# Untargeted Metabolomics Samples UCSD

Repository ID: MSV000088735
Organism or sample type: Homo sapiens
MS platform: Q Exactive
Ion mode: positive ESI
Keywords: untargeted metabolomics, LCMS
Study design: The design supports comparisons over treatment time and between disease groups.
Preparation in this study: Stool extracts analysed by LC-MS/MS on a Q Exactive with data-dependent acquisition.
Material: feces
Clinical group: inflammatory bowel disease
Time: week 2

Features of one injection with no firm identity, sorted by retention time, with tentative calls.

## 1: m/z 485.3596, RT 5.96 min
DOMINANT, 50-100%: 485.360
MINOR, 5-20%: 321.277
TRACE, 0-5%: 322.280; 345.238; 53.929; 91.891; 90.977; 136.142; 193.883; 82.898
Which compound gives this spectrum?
The ion is C29H50NaO4+. Another ion of the same compound would help confirm this.

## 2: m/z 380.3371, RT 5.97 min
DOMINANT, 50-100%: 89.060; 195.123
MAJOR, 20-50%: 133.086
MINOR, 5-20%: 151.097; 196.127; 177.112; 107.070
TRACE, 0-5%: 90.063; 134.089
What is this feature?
[M+NH4]+ of C20H42O5; a weak lead is 3,6,9,12-Tetraoxatetracosan-1-ol, CCCCCCCCCCCCOCCOCCOCCOCCO or something close to it. Estimated probability 0.69.
Structure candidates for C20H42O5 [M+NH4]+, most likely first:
  3,6,9,12-Tetraoxatetracosan-1-ol, CCCCCCCCCCCCOCCOCCOCCOCCO, p=0.69
  2-[2-[2-(2-dodecan-2-yloxyethoxy)ethoxy]ethoxy]ethanol, CCCCCCCCCCC(C)OCCOCCOCCOCCO, p=0.09
  2-[2-[2-(2-dodecan-3-yloxyethoxy)ethoxy]ethoxy]ethanol, CCCCCCCCCC(CC)OCCOCCOCCOCCO, p=0.06
  none of these, p=0.16
Peak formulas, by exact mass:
  m/z 107.070 C4H11O3+
  m/z 151.097 C6H15O4+
  m/z 195.123 C8H19O5+

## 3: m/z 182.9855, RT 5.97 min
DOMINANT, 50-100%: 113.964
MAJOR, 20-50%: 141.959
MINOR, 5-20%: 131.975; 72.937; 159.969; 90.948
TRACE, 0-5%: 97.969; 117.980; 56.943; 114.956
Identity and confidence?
Reads as inorganic or metal-containing ion. Estimated probability 0.80.

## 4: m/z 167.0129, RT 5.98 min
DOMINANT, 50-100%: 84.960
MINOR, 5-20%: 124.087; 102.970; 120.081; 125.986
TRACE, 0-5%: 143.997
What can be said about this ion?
Probably not a sample metabolite as such: calcium adduct ion, CaC5H7N2O2+. Estimated probability 0.86.

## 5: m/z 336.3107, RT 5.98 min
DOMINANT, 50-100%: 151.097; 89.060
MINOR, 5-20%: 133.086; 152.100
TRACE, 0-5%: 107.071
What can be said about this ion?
Likely Triethylene Glycol Monododecyl Ether, CCCCCCCCCCCCOCCOCCOCCO or a close isomer (C18H38O4, [M+NH4]+). Estimated probability 0.78.
Structure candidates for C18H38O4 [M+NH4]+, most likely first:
  Triethylene Glycol Monododecyl Ether, CCCCCCCCCCCCOCCOCCOCCO, p=0.78
  2-[2-(2-dodecan-2-yloxyethoxy)ethoxy]ethanol, CCCCCCCCCCC(C)OCCOCCOCCO, p=0.05
  2-[2-(2-dodecan-3-yloxyethoxy)ethoxy]ethanol, CCCCCCCCCC(CC)OCCOCCOCCO, p=0.04
  none of these, p=0.13
Peak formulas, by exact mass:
  m/z 151.097 C6H15O4+

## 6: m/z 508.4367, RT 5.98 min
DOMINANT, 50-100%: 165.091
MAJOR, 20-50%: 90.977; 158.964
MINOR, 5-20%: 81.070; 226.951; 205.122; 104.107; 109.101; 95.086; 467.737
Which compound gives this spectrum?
Tentative composition C31H58NO4+. This scan alone may not settle the call. Estimated probability 0.72.
Peak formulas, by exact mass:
  m/z 81.070 C6H9+
  m/z 95.086 C7H11+
  m/z 109.101 C8H13+
  m/z 165.091 C10H13O2+
  m/z 205.122 C13H17O2+

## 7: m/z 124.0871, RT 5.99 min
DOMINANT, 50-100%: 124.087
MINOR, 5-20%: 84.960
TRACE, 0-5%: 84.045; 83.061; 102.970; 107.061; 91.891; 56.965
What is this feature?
Tentative composition C6H10N3+. The call may need more than this one scan.

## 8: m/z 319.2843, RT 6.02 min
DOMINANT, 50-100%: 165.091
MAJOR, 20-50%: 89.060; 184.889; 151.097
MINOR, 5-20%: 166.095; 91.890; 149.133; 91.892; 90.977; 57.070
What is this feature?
The ion is C18H39O4+. This scan alone may not settle the call.
